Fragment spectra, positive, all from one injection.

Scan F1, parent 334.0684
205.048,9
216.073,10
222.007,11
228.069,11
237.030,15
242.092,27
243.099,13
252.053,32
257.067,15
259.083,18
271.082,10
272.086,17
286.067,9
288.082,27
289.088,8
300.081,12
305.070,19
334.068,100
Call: Candidate ion formulas, none certain: C12H17NO8P+ (score 0.63, explains 47%). The first would be C12H16NO8P as [M+H]+. Assuming C12H17NO8P+: fragment formulas: 237.030 C11H10O4P+, 205.048 C11H9O4+. Retention time: 501 s.

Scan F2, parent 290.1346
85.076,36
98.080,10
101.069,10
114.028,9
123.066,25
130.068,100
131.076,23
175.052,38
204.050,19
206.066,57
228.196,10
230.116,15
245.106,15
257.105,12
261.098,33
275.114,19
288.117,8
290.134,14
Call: Fragments with one fitting formula: 123.066 C5H7N4+, 85.076 C4H9N2+. Retention time: 399 s.

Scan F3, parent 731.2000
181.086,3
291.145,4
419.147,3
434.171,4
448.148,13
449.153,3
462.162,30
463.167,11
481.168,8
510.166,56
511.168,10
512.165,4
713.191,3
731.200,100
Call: Candidate ion formulas, none certain: C32H35N4O16+ (score 0.11, explains 100%). Retention time: 485 s.

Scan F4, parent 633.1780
181.086,6 C10H13O3+
603.131,13 C26H28NaO15+ (C2H6 lost)
617.147,5 C27H30NaO15+ (CH4 lost)
633.177,100 C28H34NaO15+ (precursor)
Call: Best ion formula, uncertain: C28H34NaO15+. Retention time: 566 s.

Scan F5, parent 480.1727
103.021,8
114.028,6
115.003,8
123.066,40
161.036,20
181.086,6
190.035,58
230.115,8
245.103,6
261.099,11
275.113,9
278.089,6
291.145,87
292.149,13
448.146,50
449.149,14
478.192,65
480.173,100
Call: Mass differences fit CH4O to 448.146. Fragments with one fitting formula: 123.066 C5H7N4+. Retention time: 393 s.

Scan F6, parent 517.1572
181.086,55 C10H13O3+
182.090,5
232.097,11
254.042,12
302.030,17 C15H12NO2S2+
303.032,3
317.053,100
318.055,16
319.049,6 C13H11N4O4S+
485.132,4
517.157,71 C24H29N4O5S2+ (precursor)
Call: Likely formula C24H28N4O5S2 ([M+H]+, ion C24H29N4O5S2+). Retention time: 432 s.

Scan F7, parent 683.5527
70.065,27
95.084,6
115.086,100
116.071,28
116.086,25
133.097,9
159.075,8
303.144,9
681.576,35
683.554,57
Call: Fragments with one fitting formula: 159.075 C6H11N2O3+, 133.097 C5H13N2O2+, 115.086 C5H11N2O+, 95.084 C7H11+, 70.065 C4H8N+. Retention time: 1222 s.

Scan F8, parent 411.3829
109.101,100 C8H13+
110.104,8
127.112,12 C8H15O+
Call: The ion is C26H51O3+. Retention time: 1065 s.

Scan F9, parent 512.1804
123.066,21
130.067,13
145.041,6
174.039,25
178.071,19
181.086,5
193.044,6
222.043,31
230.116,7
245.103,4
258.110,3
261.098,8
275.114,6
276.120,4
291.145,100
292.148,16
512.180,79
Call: Fragments with one fitting formula: 174.039 C6H8NO5+, 123.066 C5H7N4+. Retention time: 367 s.

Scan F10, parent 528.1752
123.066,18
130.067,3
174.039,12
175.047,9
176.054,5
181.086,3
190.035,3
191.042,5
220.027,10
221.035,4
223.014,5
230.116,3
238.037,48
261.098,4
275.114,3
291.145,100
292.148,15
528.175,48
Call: Candidate ion formulas, none certain: C22H26N9O5S+ (score 0.09, explains 97%). Fragments with one fitting formula: 123.066 C5H7N4+. Retention time: 311 s.

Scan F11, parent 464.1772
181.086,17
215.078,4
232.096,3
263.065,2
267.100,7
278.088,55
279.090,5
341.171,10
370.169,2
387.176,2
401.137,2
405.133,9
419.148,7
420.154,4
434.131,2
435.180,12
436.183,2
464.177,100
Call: Candidate ion formulas, none certain: C23H27N3NaO6+ (score 0.17, explains 74%). Retention time: 350 s.

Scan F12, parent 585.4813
70.065,26 C4H8N+
113.071,5 C5H9N2O+
115.086,100 C5H11N2O+
116.070,28 C5H10NO2+
133.096,8 C5H13N2O2+
352.286,13
585.484,86 C33H65N2O6+ (precursor)
Call: Best ion formula, uncertain: C33H65N2O6+. Likely class: Carboxylic acids and derivatives. Retention time: 955 s.

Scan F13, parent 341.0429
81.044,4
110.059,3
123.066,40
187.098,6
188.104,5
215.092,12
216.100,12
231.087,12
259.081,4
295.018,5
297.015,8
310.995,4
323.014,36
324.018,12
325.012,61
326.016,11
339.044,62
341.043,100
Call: Fragments with one fitting formula: 123.066 C5H7N4+, 81.044 C4H5N2+. Retention time: 317 s.

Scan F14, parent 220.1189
69.070,8 C5H9+
124.062,4
125.045,12 C4H5N4O+ (C6H9N lost)
130.066,7
136.062,10 C5H6N5+ (C5H8O lost)
145.035,11
152.056,100 C5H6N5O+ (C5H8 lost)
153.055,19
159.050,5
164.056,83 C6H6N5O+ (C4H8 lost)
165.056,15
173.024,4
174.036,15
178.014,5
188.052,6
193.038,6
207.012,5
220.119,31 C10H14N5O+ (precursor)
Call: Best ion formula, uncertain: C10H14N5O+. This spectrum alone may not be enough to confirm it. Retention time: 292 s.

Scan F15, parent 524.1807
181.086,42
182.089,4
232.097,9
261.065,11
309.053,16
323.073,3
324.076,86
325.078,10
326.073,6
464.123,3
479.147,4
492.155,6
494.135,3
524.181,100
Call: Candidate ion formulas, none certain: C25H31N3NaO6S+ (score 0.12, explains 100%). Retention time: 429 s.

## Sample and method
Source: Burkholderia cenocepacia
MS platform: impact II
Preparation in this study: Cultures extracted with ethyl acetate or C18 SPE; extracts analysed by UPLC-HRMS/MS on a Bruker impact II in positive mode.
Sample metadata: medium: M9 minimal medium; genotype: hmgA mutant (pyomelanin-producing); extract: ethyl acetate; method: positive mode, impact II; strain: K56-2
Title: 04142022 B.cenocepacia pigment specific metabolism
